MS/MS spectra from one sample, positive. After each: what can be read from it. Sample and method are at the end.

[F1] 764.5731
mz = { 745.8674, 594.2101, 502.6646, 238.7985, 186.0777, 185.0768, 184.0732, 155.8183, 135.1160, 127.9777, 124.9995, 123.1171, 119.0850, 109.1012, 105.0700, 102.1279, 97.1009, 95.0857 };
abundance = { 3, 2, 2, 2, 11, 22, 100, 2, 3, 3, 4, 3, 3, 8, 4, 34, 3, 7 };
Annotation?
Fragments with one fitting formula: 109.1012 C8H13+, 102.1279 C6H16N+, 95.0857 C7H11+. Retention time: 4710 s.

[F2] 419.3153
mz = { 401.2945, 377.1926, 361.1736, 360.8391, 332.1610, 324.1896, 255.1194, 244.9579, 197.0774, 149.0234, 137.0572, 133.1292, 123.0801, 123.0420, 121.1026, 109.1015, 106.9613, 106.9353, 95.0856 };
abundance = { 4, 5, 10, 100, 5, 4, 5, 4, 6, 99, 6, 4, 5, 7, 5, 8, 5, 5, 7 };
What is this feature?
Ion formula probably C26H43O4+. This scan alone may not settle the call. Retention time: 4723 s.

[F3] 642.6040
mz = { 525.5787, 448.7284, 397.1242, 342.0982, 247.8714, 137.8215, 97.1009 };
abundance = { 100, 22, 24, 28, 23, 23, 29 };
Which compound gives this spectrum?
Ion formula probably C39H80NO5+. This scan alone may not settle the call. Retention time: 4725 s.

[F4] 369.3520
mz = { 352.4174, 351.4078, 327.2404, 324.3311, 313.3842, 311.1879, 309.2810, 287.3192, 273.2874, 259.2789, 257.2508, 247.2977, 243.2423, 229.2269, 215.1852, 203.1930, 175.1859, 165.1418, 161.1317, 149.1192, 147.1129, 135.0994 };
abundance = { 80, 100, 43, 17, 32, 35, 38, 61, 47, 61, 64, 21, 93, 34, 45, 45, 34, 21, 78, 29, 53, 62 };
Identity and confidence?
The ion is C27H45+. This scan alone may not settle the call. Much of the strong signal is not assigned to this ion. Retention time: 4729 s.

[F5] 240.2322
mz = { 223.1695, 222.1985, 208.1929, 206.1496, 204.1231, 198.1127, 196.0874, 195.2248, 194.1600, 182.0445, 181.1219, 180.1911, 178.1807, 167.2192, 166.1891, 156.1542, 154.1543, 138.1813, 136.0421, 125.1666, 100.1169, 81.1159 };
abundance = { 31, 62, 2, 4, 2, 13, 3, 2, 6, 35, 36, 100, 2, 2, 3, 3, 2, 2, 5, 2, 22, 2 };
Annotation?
Ion formula probably C15H30NO+. Much of the strong signal is not assigned to this ion. Retention time: 4731 s.

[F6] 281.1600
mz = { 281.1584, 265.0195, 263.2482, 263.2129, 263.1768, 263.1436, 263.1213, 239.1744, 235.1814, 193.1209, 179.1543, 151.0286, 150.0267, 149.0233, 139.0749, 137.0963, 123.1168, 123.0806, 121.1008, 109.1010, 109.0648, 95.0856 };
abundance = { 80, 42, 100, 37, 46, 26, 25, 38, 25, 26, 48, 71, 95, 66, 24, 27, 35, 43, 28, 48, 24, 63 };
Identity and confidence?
Fragments with one fitting formula: 121.1008 C9H13+. Retention time: 4744 s.

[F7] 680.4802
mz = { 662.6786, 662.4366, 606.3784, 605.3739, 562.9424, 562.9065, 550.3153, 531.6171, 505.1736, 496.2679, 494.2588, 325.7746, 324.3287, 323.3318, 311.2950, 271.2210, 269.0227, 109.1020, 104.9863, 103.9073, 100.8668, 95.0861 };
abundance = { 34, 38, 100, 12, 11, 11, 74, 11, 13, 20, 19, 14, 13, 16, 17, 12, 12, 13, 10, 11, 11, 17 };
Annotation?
Ion formula probably C42H67NO4P+. This ion alone may not settle the call. Retention time: 4758 s.

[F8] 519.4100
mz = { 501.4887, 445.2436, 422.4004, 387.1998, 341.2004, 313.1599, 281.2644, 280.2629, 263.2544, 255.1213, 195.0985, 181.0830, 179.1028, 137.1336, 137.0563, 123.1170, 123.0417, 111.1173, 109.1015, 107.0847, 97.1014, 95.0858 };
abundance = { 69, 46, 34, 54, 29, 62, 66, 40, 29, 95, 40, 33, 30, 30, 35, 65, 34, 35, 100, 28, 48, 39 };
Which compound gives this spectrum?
Fragments with one fitting formula: 137.1336 C10H17+, 123.1170 C9H15+, 111.1173 C8H15+, 109.1015 C8H13+, 97.1014 C7H13+, 95.0858 C7H11+. Retention time: 4763 s.

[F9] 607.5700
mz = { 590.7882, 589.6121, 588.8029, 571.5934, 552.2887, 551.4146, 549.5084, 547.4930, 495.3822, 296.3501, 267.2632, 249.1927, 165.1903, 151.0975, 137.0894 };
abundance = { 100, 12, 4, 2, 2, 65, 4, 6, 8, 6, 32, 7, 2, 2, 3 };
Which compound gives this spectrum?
The ion is C39H75O4+. This scan alone may not settle the call. Retention time: 4771 s.

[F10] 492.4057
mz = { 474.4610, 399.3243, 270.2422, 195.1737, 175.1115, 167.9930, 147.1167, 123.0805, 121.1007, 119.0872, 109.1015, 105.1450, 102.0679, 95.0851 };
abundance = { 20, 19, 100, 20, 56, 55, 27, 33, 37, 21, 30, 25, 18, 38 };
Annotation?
Fragments with one fitting formula: 147.1167 C11H15+, 121.1007 C9H13+, 109.1015 C8H13+, 95.0851 C7H11+. Retention time: 4771 s.

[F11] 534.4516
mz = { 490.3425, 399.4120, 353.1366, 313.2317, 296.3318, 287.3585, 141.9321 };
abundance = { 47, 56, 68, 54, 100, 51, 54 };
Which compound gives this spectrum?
Ion formula probably C33H60NO4+. Retention time: 4776 s.

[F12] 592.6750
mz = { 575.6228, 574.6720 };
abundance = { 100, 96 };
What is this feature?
Ion formula probably C41H86N+. Retention time: 4781 s.

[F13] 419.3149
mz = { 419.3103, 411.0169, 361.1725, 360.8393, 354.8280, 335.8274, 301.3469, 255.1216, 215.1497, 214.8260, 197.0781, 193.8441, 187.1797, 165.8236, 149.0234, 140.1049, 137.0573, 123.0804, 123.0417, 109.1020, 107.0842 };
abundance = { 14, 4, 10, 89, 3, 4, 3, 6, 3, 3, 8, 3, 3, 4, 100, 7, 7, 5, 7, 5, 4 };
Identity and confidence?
Tentatively Diisononyl phthalate, CC(C)CCCCCCOC(=O)c1ccccc1C(=O)OCCCCCCC(C)C or a related isomer (C26H42O4, [M+H]+). Class: Benzene and substituted derivatives. This scan alone may not settle the call. Retention time: 4789 s.
Peaks:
149.0234 = C8H5O3+
123.0804 = C8H11O+
109.1020 = C8H13+
Structure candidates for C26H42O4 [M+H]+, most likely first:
Diisononyl phthalate, CC(C)CCCCCCOC(=O)c1ccccc1C(=O)OCCCCCCC(C)C (0.51)
other (0.49)

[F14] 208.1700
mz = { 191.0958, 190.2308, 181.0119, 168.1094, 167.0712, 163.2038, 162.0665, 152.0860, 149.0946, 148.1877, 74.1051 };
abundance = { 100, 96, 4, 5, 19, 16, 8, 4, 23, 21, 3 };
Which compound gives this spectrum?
Ion formula probably C13H22NO+. This scan alone may not settle the call. Much of the strong signal is not assigned to this ion. Retention time: 4793 s.

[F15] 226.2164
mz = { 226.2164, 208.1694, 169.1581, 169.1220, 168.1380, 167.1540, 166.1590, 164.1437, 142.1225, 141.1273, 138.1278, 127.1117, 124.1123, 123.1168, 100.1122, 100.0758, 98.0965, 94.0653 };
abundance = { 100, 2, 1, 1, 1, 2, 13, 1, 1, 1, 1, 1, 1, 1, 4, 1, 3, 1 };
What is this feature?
C14H28NO+; most likely C14H27NO as [M+H]+. No structure assigned. Retention time: 4807 s.
Peaks:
226.2164 = C14H28NO+ (precursor)
168.1380 = C10H18NO+ (C4H10 lost)
166.1590 = C11H20N+ (C3H8O lost)
164.1437 = C11H18N+ (C3H10O lost)
142.1225 = C8H16NO+ (C6H12 lost)
141.1273 = C9H17O+ (C5H11N lost)
138.1278 = C9H16N+ (C5H12O lost)
127.1117 = C8H15O+ (C6H13N lost)
124.1123 = C8H14N+ (C6H14O lost)
123.1168 = C9H15+ (C5H13NO lost)
100.1122 = C6H14N+ (C8H14O lost)
100.0758 = C5H10NO+ (C9H18 lost)
98.0965 = C6H12N+ (C8H16O lost)
94.0653 = C6H8N+ (C8H20O lost)

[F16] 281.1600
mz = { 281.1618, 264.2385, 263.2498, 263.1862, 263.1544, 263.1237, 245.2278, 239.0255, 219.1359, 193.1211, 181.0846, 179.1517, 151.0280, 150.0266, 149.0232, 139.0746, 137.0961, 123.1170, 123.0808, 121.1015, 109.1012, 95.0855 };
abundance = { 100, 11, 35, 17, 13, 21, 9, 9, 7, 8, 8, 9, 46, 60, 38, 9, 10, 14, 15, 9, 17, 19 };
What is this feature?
No annotation. Retention time: 4808 s.

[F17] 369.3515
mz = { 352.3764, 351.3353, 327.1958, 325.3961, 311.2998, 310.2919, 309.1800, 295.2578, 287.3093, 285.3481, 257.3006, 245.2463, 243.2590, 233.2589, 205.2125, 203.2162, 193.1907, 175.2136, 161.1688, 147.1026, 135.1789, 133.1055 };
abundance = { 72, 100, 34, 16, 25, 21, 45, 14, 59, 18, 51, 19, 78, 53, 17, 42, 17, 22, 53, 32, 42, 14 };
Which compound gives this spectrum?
The ion is C27H45+. This scan alone may not settle the call. Much of the strong signal is not assigned to this ion. Retention time: 4810 s.

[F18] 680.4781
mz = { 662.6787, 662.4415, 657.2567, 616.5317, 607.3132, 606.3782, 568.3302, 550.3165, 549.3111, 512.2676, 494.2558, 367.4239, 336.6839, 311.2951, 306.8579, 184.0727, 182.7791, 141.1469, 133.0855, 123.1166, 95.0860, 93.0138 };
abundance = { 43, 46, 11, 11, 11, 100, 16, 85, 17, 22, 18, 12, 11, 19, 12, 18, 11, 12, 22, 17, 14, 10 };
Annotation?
Fragments with one fitting formula: 123.1166 C9H15+, 95.0860 C7H11+. Retention time: 4823 s.

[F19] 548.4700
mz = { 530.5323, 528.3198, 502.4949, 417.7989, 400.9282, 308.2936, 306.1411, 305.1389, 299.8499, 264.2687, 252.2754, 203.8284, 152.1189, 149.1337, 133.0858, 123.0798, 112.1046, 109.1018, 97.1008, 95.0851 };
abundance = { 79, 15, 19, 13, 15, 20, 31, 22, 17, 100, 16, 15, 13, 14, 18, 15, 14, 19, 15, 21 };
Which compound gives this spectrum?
Ion formula probably C34H62NO4+. This scan alone may not settle the call. Retention time: 4825 s.

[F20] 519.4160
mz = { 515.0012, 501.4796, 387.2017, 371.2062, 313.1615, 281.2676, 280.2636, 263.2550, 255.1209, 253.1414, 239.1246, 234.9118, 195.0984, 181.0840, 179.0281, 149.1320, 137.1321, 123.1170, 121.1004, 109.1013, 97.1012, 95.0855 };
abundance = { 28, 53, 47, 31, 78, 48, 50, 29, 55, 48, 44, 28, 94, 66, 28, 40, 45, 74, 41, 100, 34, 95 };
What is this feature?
Fragments with one fitting formula: 149.1320 C11H17+, 137.1321 C10H17+, 123.1170 C9H15+, 109.1013 C8H13+, 97.1012 C7H13+, 95.0855 C7H11+. Retention time: 4831 s.

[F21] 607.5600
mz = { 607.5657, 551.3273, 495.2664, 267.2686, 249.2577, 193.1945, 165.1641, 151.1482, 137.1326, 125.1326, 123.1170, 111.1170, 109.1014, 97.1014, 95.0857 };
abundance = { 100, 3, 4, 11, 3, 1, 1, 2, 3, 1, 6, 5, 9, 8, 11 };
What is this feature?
Ion formula probably C39H75O4+. This scan alone may not settle the call. Retention time: 4835 s.
Peaks:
607.5657 = C39H75O4+ (precursor)
267.2686 = C18H35O+
249.2577 = C18H33+
193.1945 = C14H25+
165.1641 = C12H21+
151.1482 = C11H19+
137.1326 = C10H17+
125.1326 = C9H17+
123.1170 = C9H15+
111.1170 = C8H15+
109.1014 = C8H13+
97.1014 = C7H13+
95.0857 = C7H11+

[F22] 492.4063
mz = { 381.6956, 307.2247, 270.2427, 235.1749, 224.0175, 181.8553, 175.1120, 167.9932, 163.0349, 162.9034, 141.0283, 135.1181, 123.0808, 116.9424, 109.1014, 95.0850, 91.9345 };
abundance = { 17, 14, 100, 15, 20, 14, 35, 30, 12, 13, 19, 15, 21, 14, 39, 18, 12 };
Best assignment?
Fragments with one fitting formula: 135.1181 C10H15+, 109.1014 C8H13+. Formula candidates: C30H54NO4+ (49% of fragment height). Retention time: 4837 s.

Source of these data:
Organism: Mus musculus; MERS coronavirus
Acquired on: LTQ Orbitrap Velos
Study design: Lipidomics of lungs from hDPP4 transgenic mice infected with mouse-adapted icMERS-CoV at two doses, compared with mock-infected controls, sampled on days 2, 4 and 7. The study is part of a multi-omics compendium of host responses to viral infection.
Treatment: icMERS-CoV MA1 infection, 5x10^6 pfu
Strain: C57BL/6J-hDPP4
Material: lung
Method: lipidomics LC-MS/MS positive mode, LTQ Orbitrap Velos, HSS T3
Dose: 5x10^6 pfu
Time: day 7
Title: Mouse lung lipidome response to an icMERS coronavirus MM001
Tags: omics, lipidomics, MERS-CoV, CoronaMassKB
